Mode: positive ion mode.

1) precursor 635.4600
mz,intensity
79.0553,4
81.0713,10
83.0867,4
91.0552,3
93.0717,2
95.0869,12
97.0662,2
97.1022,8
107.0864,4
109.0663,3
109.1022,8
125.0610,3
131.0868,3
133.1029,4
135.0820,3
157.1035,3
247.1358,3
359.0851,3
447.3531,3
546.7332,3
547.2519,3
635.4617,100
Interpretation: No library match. Formula: undetermined. Small ions: 131.0868 C10H11+, 109.1022 C8H13+, 107.0864 C8H11+, 97.1022 C7H13+, 91.0552 C7H7+, 79.0553 C6H7+. Commonly read as 91.0552 (benzyl or tropylium), though other structures fit. Eluted at 6.8 min.

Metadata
Organism or sample type: Zea mays
Instrument: Q-Exactive
Study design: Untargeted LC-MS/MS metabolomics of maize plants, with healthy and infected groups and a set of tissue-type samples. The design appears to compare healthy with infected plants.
Sample: method: Q-Exactive LC-MS/MS; health: healthy
Study: 3D-Maize I
Accession: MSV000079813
